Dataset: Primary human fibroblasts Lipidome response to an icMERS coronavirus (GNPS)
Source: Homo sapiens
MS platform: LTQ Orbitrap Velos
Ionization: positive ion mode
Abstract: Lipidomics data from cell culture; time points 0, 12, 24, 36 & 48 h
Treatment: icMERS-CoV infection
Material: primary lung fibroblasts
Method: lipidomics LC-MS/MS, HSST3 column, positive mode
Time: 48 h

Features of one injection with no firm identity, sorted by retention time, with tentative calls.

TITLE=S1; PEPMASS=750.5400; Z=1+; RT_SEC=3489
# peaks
119.0854, 5 = C9H11+
184.0729, 100 = C5H15NO4P+
185.0764, 24
186.0772, 10
294.3148, 6 = C20H40N+
359.2573, 16 = C23H35O3+
387.2884, 9 = C25H39O3+
392.2914, 7
//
Best ion formula, uncertain: C43H77NO7P+. Likely class: Glycerophospholipids.

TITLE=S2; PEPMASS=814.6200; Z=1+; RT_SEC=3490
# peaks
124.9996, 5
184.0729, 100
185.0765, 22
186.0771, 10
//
Likely the lipid PC 38:3 (C46H86NO8P, [M+H]+). The selected precursor is its M+2 isotope peak.

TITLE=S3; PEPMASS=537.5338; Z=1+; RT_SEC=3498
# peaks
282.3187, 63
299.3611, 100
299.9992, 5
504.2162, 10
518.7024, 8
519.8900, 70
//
The ion is C34H69N2O2+. This scan alone may not settle the call. Much of the strong signal is not assigned to this ion.

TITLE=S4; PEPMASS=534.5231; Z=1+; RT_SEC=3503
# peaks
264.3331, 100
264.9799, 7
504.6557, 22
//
The ion is C35H68NO2+. This scan alone may not settle the call. Much of the strong signal is not assigned to this ion.

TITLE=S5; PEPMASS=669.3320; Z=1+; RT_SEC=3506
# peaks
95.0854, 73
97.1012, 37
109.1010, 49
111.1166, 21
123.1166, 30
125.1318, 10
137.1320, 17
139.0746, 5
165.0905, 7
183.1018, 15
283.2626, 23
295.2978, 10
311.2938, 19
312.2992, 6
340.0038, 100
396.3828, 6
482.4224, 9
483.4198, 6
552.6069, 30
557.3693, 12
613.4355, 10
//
Low-mass fragments fit 137.1320 C10H17+, 125.1318 C9H17+, 123.1166 C9H15+, 111.1166 C8H15+, 109.1010 C8H13+, 97.1012 C7H13+, 95.0854 C7H11+.

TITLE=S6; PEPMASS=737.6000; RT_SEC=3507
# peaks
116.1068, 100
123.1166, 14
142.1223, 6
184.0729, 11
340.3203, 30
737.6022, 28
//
Ranked ion formulas (unconfirmed): C43H81N2O7+ 0.15. Low-mass fragments fit 123.1166 C9H15+.

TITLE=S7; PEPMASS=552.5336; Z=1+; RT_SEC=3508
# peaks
95.0853, 10 = C7H11+
97.1011, 6 = C7H13+
109.1010, 11 = C8H13+
123.1164, 7 = C9H15+
184.0723, 14
264.2679, 6 = C18H34N+
282.3144, 8 = C19H40N+
284.2943, 7 = C18H38NO+
285.2961, 4
296.2927, 7 = C19H38NO+
296.3302, 100 = C20H42N+
300.3259, 11 = C19H42NO+
324.3632, 4 = C22H46N+
534.5471, 22
534.6111, 20
//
Tentatively the lipid Cer 35:1;O2 (C35H69NO3, [M+H]+).

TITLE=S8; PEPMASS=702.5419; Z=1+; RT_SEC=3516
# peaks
313.3762, 6
339.3747, 26
364.3312, 100
365.1081, 6
390.3556, 34 = C22H48NO4+
684.7021, 19
//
Best ion formula, uncertain: C39H77NO7P+. Likely class: Glycerophospholipids.

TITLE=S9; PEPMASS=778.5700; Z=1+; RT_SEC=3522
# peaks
91.0542, 6 = C7H7+
93.0699, 6 = C7H9+
107.0855, 4 = C8H11+
119.0852, 5 = C9H11+
124.9995, 5 = C2H6O4P+
184.0728, 100 = C5H15NO4P+
185.0763, 32
186.0772, 32
187.0799, 8
283.2627, 17 = C18H35O2+
294.3144, 9 = C20H40N+
295.3195, 9
311.2952, 5 = C20H39O2+
387.2776, 5
778.5789, 4 = C45H81NO7P+ precursor
//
Best ion formula, uncertain: C45H81NO7P+. This scan alone may not settle the call.

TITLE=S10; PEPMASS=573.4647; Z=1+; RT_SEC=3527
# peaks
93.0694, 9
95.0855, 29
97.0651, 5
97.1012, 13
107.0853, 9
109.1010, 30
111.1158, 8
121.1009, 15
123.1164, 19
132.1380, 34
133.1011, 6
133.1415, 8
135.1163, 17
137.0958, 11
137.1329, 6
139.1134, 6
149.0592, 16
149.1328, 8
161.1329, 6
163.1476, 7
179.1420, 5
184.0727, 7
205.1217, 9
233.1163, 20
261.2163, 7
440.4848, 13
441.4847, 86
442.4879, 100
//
Low-mass fragments fit 163.1476 C12H19+, 161.1329 C12H17+, 149.1328 C11H17+, 137.1329 C10H17+, 135.1163 C10H15+, 133.1011 C10H13+, 132.1380 C7H18NO+, 123.1164 C9H15+, 121.1009 C9H13+, 111.1158 C8H15+, 109.1010 C8H13+, 107.0853 C8H11+, 97.1012 C7H13+, 95.0855 C7H11+, 93.0694 C7H9+.

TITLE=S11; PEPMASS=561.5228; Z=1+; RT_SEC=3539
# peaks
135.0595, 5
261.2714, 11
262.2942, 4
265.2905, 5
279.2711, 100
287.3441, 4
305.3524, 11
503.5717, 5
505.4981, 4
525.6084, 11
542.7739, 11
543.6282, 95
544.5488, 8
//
Best ion formula, uncertain: C37H69O3+. This scan alone may not settle the call. Much of the strong signal is not assigned to this ion.

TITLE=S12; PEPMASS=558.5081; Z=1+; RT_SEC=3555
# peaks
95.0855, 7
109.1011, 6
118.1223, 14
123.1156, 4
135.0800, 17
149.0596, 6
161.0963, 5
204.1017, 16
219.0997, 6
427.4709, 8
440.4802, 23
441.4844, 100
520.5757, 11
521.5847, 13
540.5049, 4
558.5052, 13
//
Low-mass fragments fit 118.1223 C6H16NO+, 109.1011 C8H13+, 95.0855 C7H11+.

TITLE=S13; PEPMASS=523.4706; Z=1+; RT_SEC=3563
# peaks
95.0854, 46 = C7H11+
97.1011, 14 = C7H13+
109.1010, 34 = C8H13+
111.1166, 10 = C8H15+
123.1166, 21 = C9H15+
125.1321, 2 = C9H17+
137.1321, 10 = C10H17+
151.1477, 3 = C11H19+
193.1945, 4 = C14H25+
211.2049, 20 = C14H27O+
221.2254, 2 = C16H29+
239.2363, 13 = C16H31O+
523.4705, 100 = C33H63O4+ precursor
//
Best ion formula, uncertain: C33H63O4+.

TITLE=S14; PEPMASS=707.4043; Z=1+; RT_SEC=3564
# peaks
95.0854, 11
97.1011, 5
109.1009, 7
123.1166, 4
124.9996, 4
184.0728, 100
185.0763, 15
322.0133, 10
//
Low-mass fragments fit 109.1009 C8H13+, 97.1011 C7H13+, 95.0854 C7H11+.

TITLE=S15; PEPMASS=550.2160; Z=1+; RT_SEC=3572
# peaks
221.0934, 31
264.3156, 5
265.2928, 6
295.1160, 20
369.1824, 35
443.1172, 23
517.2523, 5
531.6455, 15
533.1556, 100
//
Likely siloxane background ion. This scan alone may not settle the call.

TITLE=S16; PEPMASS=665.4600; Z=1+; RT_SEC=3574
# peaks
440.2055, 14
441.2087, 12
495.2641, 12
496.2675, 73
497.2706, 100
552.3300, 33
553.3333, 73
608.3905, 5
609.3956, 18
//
Best ion formula, uncertain: C42H64O4P+. The selected precursor is its M+2 isotope peak.

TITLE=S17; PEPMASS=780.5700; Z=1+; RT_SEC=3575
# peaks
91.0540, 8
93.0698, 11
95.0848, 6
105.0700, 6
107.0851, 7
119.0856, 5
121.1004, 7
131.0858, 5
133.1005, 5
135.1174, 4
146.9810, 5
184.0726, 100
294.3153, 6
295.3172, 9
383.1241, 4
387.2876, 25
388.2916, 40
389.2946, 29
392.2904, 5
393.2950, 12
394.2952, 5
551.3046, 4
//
Low-mass fragments fit 131.0858 C10H11+, 119.0856 C9H11+, 107.0851 C8H11+, 105.0700 C8H9+, 93.0698 C7H9+, 91.0540 C7H7+.

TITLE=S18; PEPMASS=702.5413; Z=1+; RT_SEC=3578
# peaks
339.3152, 26
364.2846, 100 = C22H38NO3+
364.9887, 4
390.3117, 11 = C21H45NO3P+
392.3340, 18
684.6266, 18
//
Tentatively the lipid PE 34:0 (C39H78NO8P, [M+H-H2O]+).

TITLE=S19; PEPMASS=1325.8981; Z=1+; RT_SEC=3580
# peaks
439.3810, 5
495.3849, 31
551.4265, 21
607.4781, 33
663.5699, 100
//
Best ion formula, uncertain: C84H127O8P2+. Another ion of the same compound would help confirm this. Much of the strong signal is not assigned to this ion.
